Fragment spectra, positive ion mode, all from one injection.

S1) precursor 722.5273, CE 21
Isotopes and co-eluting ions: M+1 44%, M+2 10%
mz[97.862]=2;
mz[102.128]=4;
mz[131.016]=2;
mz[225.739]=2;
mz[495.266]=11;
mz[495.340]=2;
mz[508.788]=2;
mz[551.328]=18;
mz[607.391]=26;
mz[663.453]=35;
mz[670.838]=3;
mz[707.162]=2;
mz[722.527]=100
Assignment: Neutral losses: C3H9N to 663.453. Elutes at 11.5 min.

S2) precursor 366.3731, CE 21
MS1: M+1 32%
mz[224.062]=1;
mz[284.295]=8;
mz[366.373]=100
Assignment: Ion formula C24H48NO+; adduct and structure open. A better scan would help confirm this. Estimated probability 0.95. Elutes at 11.6 min.

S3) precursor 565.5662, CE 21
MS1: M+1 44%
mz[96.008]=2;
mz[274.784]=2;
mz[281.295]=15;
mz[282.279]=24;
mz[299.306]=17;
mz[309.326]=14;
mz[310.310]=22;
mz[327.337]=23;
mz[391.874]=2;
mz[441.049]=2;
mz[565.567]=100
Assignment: Likely N-[2-(hexadecanoylamino)ethyl]octadecanamide, CCCCCCCCCCCCCCCCCC(=O)NCCNC(=O)CCCCCCCCCCCCCCC or a close isomer (C36H72N2O2, [M+H]+). Estimated probability 0.72. Elutes at 11.5 min.
Structure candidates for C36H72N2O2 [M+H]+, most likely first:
N-[2-(hexadecanoylamino)ethyl]octadecanamide, CCCCCCCCCCCCCCCCCC(=O)NCCNC(=O)CCCCCCCCCCCCCCC (0.72)
not listed (0.28)

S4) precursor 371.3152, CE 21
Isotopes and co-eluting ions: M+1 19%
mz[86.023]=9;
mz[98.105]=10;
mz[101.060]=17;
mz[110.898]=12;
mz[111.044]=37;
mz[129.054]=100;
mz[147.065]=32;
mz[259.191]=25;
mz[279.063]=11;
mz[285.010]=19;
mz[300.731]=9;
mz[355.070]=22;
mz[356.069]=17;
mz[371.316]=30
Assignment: Likely Di(2-ethylhexyl) adipate, CCCCC(CC)COC(=O)CCCCC(=O)OCC(CC)CCCC (C22H42O4, [M+H]+). Estimated probability 0.72. Elutes at 11.5 min.
Structure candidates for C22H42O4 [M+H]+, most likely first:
Di(2-ethylhexyl) adipate, CCCCC(CC)COC(=O)CCCCC(=O)OCC(CC)CCCC (0.72)
Dioctyl adipate, CCCCCCCCOC(=O)CCCCC(=O)OCCCCCCCC (0.07)
not listed (0.21)

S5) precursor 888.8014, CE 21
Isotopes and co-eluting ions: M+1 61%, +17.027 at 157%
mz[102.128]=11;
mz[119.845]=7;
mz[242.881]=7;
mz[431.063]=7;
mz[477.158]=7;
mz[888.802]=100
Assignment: Ion formula probably C56H106NO6+. Elutes at 11.5 min.

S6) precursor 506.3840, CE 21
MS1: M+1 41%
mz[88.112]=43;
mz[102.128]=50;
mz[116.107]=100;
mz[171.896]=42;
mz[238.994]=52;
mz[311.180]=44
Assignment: Ion formula probably C30H52NO5+. Estimated probability 0.51. Elutes at 11.5 min.

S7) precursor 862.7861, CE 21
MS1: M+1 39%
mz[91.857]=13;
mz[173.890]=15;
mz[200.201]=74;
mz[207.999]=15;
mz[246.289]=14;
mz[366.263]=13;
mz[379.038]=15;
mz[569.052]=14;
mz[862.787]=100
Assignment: Ion formula probably C54H104NO6+. A better scan would help confirm this. Estimated probability 0.69. Elutes at 11.6 min.

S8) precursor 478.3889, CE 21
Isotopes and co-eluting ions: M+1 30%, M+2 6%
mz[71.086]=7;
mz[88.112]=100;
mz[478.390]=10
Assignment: Ion formula probably C29H52NO4+. Likely class: Steroids and steroid derivatives. Estimated probability 0.82. Elutes at 11.6 min.

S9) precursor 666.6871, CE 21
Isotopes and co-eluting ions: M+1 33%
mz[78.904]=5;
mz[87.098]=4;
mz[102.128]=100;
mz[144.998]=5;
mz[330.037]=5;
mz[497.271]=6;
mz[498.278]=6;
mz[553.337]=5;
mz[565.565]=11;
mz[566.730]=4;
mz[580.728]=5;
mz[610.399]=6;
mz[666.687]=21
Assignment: Formula candidates: C42H88N3O2+, score 0.15. Elutes at 11.5 min.

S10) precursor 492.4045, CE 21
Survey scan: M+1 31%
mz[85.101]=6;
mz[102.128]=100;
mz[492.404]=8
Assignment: [M+H]+ of C30H53NO4; a weak lead is CCCCCCNC(=O)CCC(C)C1CCC2C3C(O)CC4CC(O)CCC4(C)C3CC(O)C12C or something close to it. A better scan would help confirm this. Estimated probability 0.57. Elutes at 11.5 min.
Structure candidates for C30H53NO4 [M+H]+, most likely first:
CCCCCCNC(=O)CCC(C)C1CCC2C3C(O)CC4CC(O)CCC4(C)C3CC(O)C12C (0.30)
CCCCCCNC(=O)CCC(C)C1CCC2C3C(O)C(O)C4CC(O)CCC4(C)C3CCC12C (in silico) (0.03)
not listed (0.67)

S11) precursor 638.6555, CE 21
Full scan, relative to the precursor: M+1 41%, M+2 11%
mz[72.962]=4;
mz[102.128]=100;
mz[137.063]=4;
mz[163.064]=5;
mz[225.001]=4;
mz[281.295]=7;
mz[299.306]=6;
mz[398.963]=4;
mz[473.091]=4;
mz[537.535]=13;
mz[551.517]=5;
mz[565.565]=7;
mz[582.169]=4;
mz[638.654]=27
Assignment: Formula candidates: C40H84N3O2+, score 0.25. Elutes at 11.6 min.

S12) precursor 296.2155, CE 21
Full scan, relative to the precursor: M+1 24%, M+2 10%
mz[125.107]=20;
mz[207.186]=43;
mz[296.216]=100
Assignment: Ion formula probably C16H30N3S+. Estimated probability 0.52. Elutes at 11.6 min.

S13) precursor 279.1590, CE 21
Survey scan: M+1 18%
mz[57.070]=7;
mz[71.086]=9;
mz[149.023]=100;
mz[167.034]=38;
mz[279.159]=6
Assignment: [M+H]+ of C16H22O4; best candidate, uncertain: MEHP, CCCCC(CC)COC(=O)c1ccccc1C(=O)O. Estimated probability 0.67. Elutes at 11.6 min.
Structure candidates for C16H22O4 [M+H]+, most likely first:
MEHP, CCCCC(CC)COC(=O)c1ccccc1C(=O)O (0.67)
Octyl hydrogen phthalate, CCCCCCCCOC(=O)c1ccccc1C(=O)O (0.04)
not listed (0.29)

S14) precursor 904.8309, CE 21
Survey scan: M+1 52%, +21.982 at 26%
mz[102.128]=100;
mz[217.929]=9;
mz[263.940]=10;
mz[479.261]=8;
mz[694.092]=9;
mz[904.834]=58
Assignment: Ion formula C57H110NO6+; adduct and structure open. A better scan would help confirm this. Estimated probability 0.91. Elutes at 11.6 min.

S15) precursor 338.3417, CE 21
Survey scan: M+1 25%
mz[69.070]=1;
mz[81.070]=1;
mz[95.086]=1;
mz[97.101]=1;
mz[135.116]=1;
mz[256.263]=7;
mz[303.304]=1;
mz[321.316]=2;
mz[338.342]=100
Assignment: Likely formula C22H43NO ([M+H]+, ion C22H44NO+). Estimated probability 0.73. Elutes at 11.6 min.
Structure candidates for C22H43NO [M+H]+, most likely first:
N-cyclohexylhexadecanamide, CCCCCCCCCCCCCCCC(=O)NC1CCCCC1 (0.11)
not listed (0.89)

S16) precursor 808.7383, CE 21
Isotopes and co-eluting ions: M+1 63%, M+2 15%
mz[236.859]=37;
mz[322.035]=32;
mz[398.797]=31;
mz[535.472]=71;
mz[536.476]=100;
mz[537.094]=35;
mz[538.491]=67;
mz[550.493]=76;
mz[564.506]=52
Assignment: Ion formula probably C50H98NO6+. Elutes at 11.6 min.

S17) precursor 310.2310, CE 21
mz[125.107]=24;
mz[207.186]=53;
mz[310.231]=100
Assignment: [M+H]+ of C17H31N3S; best candidate, uncertain: N,N'-dicyclohexylthiomorpholine-4-carboximidamide, C1CCC(N=C(NC2CCCCC2)N2CCSCC2)CC1. A better scan would help confirm this. Estimated probability 0.52. Elutes at 11.5 min.
Structure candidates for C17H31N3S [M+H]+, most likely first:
N,N'-dicyclohexylthiomorpholine-4-carboximidamide, C1CCC(N=C(NC2CCCCC2)N2CCSCC2)CC1 (0.52)
not listed (0.48)

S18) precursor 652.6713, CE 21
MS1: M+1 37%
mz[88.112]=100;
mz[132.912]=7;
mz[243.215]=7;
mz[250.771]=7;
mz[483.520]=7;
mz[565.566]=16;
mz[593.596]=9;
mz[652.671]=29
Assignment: Formula candidates: C41H86N3O2+, score 0.36. Elutes at 11.6 min.

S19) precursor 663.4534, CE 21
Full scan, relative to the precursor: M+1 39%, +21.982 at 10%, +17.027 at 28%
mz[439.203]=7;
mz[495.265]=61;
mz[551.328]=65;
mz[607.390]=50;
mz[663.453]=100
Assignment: Likely Tris(2,4-di-tert-butylphenyl)phosphate, CC(C)(C)c1ccc(OP(=O)(Oc2ccc(C(C)(C)C)cc2C(C)(C)C)Oc2ccc(C(C)(C)C)cc2C(C)(C)C)c(C(C)(C)C)c1 (C42H63O4P, [M+H]+). Likely class: Organic phosphoric acids and derivatives. Estimated probability 0.81. Elutes at 11.6 min.
Structure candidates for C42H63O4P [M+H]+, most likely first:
Tris(2,4-di-tert-butylphenyl)phosphate, CC(C)(C)c1ccc(OP(=O)(Oc2ccc(C(C)(C)C)cc2C(C)(C)C)Oc2ccc(C(C)(C)C)cc2C(C)(C)C)c(C(C)(C)C)c1 (0.81)
not listed (0.19)

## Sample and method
Organism or sample type: Homo sapiens; human cytomegalovirus
Instrument: Thermo Orbitrap Exploris 240
Sample: time: 72 hours post infection; treatment: HCMV infection with phosphonoacetic acid; material: cultured primary fibroblast cells; dose: 100 ug/mL; strain: primary human foreskin fibroblasts (HFF); method: positive mode, reversed phase C18
Dataset: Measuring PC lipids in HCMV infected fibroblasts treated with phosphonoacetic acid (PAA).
